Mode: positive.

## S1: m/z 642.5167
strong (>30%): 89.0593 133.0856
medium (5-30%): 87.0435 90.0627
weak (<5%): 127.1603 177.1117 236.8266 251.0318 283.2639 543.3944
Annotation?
Likely formula C33H68O10 ([M+NH4]+, ion C33H72NO10+). (p = 0.85). Eluted at 853 s.
Peak assignments: 87.0435: C4H7O2+ | 89.0593: C4H9O2+ | 133.0856: C6H13O3+
Structure candidates for C33H68O10 [M+NH4]+, most likely first: CCCCCCCCCCCCCCCOCCOCCOCCOCCOCCOCCOCCOCCOCCO, p=46% | CCCCCCCCCCCCCC(C)OCCOCCOCCOCCOCCOCCOCCOCCOCCO (in silico), p=3% | something else, p=51%

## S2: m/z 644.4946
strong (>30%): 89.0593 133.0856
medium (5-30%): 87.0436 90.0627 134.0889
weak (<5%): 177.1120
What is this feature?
Likely formula C32H66O11 ([M+NH4]+, ion C32H70NO11+). Likely class: Organooxygen compounds. (p = 0.87). Eluted at 806 s.
Peak assignments: 87.0436: C4H7O2+ | 89.0593: C4H9O2+ | 133.0856: C6H13O3+ | 177.1120: C8H17O4+
Structure candidates for C32H66O11 [M+NH4]+, most likely first: CCCCCCCCCCCCOCCOCCOCCOCCOCCOCCOCCOCCOCCOCCO, p=20% | CC(C)CC(C)CC(CC(C)C)OCCOCCOCCOCCOCCOCCOCCOCCOCCOCCO, p=6% | CCCCCCCCCCC(C)OCCOCCOCCOCCOCCOCCOCCOCCOCCOCCO (in silico), p=4% | something else, p=70%

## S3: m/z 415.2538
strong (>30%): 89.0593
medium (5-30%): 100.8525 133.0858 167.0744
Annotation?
[M+H]+ of C18H38O10, probably Nonaethylene glycol, OCCOCCOCCOCCOCCOCCOCCOCCOCCO. (p = 0.80). Eluted at 854 s.
Peak assignments: 89.0593: C4H9O2+ (*CCOCCO) | 133.0858: C6H13O3+ (*CCOCCOCCO)
Structure candidates for C18H38O10 [M+H]+, most likely first: Nonaethylene glycol, OCCOCCOCCOCCOCCOCCOCCOCCOCCO, p=80% | OCCOCCOCCOCC(COCCO)COCCOCCOCCO, p=6% | something else, p=14%

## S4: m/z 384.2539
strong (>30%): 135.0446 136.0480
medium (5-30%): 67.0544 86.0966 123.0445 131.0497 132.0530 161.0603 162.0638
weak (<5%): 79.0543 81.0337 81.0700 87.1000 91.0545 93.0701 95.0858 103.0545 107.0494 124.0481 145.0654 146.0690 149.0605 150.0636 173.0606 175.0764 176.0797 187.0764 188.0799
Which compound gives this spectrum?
[M+H]+ of C24H33NO3; a weak lead is guineensine, CC(C)CNC(=O)C=CC=CCCCCCCC=Cc1ccc2c(c1)OCO2 or something close to it. Likely class: Benzodioxoles. A better scan would help confirm this. (p = 0.64). Eluted at 800 s.
Peak assignments: 67.0544: C5H7+ | 86.0966: C5H12N+ | 123.0445: C7H7O2+ | 131.0497: C9H7O+ | 135.0446: C8H7O2+
Structure candidates for C24H33NO3 [M+H]+, most likely first: guineensine, CC(C)CNC(=O)C=CC=CCCCCCCC=Cc1ccc2c(c1)OCO2, p=64% | something else, p=36%

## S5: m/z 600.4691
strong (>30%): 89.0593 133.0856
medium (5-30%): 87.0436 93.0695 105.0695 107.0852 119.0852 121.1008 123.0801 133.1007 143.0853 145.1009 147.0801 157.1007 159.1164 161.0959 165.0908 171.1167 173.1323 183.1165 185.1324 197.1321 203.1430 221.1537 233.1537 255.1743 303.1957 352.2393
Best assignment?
Likely Polidocanol, CCCCCCCCCCCCOCCOCCOCCOCCOCCOCCOCCOCCOCCO or a close isomer (C30H62O10, [M+NH4]+). (p = 0.78). Eluted at 841 s.
Peak assignments: 87.0436: C4H7O2+ | 89.0593: C4H9O2+ | 93.0695: C7H9+ | 105.0695: C8H9+ | 107.0852: C8H11+ | 119.0852: C9H11+ | 121.1008: C9H13+ | 123.0801: C8H11O+ | 133.0856: C6H13O3+ | 133.1007: C10H13+ | 143.0853: C11H11+ | 145.1009: C11H13+ | 147.0801: C10H11O+ | 157.1007: C12H13+ | 159.1164: C12H15+ | 161.0959: C11H13O+ | 165.0908: C10H13O2+ | 171.1167: C13H15+ | 173.1323: C13H17+ | 183.1165: C14H15+ | 185.1324: C14H17+ | 197.1321: C15H17+ | 203.1430: C14H19O+ | 221.1537: C14H21O2+ | 233.1537: C15H21O2+ | 255.1743: C18H23O+ | 303.1957: C19H27O3+
Structure candidates for C30H62O10 [M+NH4]+, most likely first: Polidocanol, CCCCCCCCCCCCOCCOCCOCCOCCOCCOCCOCCOCCOCCO, p=28% | something else, p=72%

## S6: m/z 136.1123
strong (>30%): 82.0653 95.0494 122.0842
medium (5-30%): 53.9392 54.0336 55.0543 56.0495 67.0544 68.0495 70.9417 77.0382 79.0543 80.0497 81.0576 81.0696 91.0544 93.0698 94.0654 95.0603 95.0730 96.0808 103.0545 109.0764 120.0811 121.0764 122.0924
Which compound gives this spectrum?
Best ion formula, uncertain: C9H14N+. (p = 0.68). Eluted at 841 s.
Peak assignments: 54.0336: C3H4N+ (loss of C6H10) | 55.0543: C4H7+ (loss of C5H7N) | 56.0495: C3H6N+ (loss of C6H8) | 67.0544: C5H7+ (loss of C4H7N) | 68.0495: C4H6N+ (loss of C5H8) | 77.0382: C6H5+ (loss of C3H9N) | 79.0543: C6H7+ (loss of C3H7N) | 80.0497: C5H6N+ (loss of C4H8) | 81.0696: C6H9+ (loss of C3H5N) | 82.0653: C5H8N+ (loss of C4H6) | 91.0544: C7H7+ (loss of C2H7N) | 93.0698: C7H9+ (loss of C2H5N) | 94.0654: C6H8N+ (loss of C3H6) | 96.0808: C6H10N+ (loss of C3H4) | 120.0811: C8H10N+ (loss of CH4)

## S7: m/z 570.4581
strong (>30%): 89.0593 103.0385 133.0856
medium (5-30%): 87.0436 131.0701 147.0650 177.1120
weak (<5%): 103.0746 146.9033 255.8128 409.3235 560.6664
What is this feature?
Likely formula C29H60O9 ([M+NH4]+, ion C29H64NO9+). Likely class: Organooxygen compounds. (p = 0.90). Eluted at 807 s.
Peak assignments: 87.0436: C4H7O2+ | 89.0593: C4H9O2+ | 103.0385: C4H7O3+ | 131.0701: C6H11O3+ | 133.0856: C6H13O3+ | 147.0650: C6H11O4+ | 177.1120: C8H17O4+
Structure candidates for C29H60O9 [M+NH4]+, most likely first: CCCCCCCCCCCC(C)OCCOCCOCCOCCOCCOCCOCCOCCO, p=26% | CCCCCCCCCCCCCOCCOCCOCCOCCOCCOCCOCCOCCO, p=14% | CCCCCCCCCCC(CC)OCCOCCOCCOCCOCCOCCOCCOCCO (in silico), p=4% | CCCCCCC(CCCCCC)OCCOCCOCCOCCOCCOCCOCCOCCO (in silico), p=3% | something else, p=53%

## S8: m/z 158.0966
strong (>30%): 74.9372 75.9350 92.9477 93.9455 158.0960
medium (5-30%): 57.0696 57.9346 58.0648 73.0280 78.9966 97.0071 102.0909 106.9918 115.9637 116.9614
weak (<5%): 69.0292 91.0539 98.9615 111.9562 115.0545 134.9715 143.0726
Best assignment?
Best ion formula, uncertain: C11H12N+. May be an in-source fragment. Some main peaks are unassigned, so the spectrum may be mixed. Eluted at 798 s.

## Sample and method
Source: Piper nigrum
Preparation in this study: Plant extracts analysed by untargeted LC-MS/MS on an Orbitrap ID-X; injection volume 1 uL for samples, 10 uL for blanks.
Method: Orbitrap ID-X, LC-MS/MS
Dataset: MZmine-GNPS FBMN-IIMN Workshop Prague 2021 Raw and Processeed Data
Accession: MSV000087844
